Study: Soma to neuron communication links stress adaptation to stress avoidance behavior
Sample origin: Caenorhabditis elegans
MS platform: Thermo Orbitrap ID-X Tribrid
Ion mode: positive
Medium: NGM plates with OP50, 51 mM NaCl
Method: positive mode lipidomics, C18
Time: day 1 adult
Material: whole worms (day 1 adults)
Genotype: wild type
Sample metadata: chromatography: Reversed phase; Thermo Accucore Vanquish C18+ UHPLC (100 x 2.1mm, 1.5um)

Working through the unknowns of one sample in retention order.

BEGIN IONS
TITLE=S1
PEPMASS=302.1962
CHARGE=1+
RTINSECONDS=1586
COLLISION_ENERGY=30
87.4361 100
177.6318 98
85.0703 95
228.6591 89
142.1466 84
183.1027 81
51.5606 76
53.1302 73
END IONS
Ion formula C15H28NO5+; adduct and structure open. A better scan would help confirm this. Some main peaks are unassigned, so the spectrum may be mixed.

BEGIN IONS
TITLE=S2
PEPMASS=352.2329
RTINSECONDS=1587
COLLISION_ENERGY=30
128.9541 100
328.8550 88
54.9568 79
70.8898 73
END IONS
Ion formula probably C16H34NO7+. Another ion of the same compound would help confirm this. Some main peaks are unassigned, so the spectrum may be mixed.

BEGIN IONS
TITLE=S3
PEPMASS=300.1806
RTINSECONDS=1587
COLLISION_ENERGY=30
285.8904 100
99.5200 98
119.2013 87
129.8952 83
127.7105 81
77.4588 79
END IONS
Ion formula probably C15H26NO5+. Another ion of the same compound would help confirm this. Some main peaks are unassigned, so the spectrum may be mixed.

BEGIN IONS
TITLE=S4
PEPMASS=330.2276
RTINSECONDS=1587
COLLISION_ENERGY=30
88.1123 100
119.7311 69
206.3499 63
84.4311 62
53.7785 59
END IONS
Ion formula C17H32NO5+; adduct and structure open. A better scan would help confirm this. Some main peaks are unassigned, so the spectrum may be mixed. The spectrum may be mixed.

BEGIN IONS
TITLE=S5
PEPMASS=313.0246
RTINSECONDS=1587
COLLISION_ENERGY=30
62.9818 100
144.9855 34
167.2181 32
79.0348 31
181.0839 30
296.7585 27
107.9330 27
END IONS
Reads as inorganic or metal-containing ion. (p = 0.80) The spectrum may be mixed.

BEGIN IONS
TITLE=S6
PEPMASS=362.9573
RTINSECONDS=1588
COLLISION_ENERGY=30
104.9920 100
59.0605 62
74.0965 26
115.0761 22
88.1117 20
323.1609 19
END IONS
Probably not a sample metabolite as such: salt cluster ion, C2H11O9Na8+. A better scan would help confirm this. (p = 0.93) The spectrum may be mixed.

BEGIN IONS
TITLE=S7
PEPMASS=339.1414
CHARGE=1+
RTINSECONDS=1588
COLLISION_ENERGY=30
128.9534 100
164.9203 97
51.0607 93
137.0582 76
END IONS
Ion formula C15H24NaO7+; adduct and structure open. Another ion of the same compound would help confirm this. Some main peaks are unassigned, so the spectrum may be mixed.

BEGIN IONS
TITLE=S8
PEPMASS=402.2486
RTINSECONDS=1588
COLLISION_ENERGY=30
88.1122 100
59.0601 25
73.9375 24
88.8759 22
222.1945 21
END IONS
Ion formula probably C20H36NO7+. Another ion of the same compound would help confirm this. (p = 0.82)

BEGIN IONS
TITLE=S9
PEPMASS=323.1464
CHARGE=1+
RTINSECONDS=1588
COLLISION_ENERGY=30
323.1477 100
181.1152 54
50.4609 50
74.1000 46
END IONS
Ion formula C15H24NaO6+; adduct and structure open. Another ion of the same compound would help confirm this. Some main peaks are unassigned, so the spectrum may be mixed.

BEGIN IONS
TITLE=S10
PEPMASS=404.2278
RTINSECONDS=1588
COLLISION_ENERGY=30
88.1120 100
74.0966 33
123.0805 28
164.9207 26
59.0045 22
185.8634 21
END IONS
By mass alone: 123.0805 C8H11O+, 88.1120 C5H14N+, 74.0966 C4H12N+. The spectrum may be mixed.

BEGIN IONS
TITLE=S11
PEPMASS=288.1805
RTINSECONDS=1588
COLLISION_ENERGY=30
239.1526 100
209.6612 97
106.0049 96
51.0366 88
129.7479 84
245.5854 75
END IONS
Ion formula probably C14H26NO5+. A better scan would help confirm this. Some main peaks are unassigned, so the spectrum may be mixed.

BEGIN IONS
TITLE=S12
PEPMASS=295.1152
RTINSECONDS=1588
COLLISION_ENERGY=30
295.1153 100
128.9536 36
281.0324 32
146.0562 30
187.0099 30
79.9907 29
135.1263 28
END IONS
Ion formula probably C13H20NaO6+. Another ion of the same compound would help confirm this. The spectrum may be mixed.

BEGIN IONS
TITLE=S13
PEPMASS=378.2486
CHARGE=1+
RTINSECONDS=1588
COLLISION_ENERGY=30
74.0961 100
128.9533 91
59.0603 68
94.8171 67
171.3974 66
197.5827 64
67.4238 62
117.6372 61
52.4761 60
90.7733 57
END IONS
Ion formula probably C18H36NO7+. Another ion of the same compound would help confirm this. Some main peaks are unassigned, so the spectrum may be mixed. The spectrum may be mixed.

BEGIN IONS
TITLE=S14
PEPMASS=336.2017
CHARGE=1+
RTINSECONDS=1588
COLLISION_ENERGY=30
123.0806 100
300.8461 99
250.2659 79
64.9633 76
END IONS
Ion formula probably C15H30NO7+. Another ion of the same compound would help confirm this. Some main peaks are unassigned, so the spectrum may be mixed.

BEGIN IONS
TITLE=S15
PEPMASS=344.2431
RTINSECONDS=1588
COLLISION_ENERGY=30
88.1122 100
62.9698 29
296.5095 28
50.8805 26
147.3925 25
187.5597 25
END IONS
Ion formula C18H34NO5+; adduct and structure open. A better scan would help confirm this. Some main peaks are unassigned, so the spectrum may be mixed. The spectrum may be mixed.
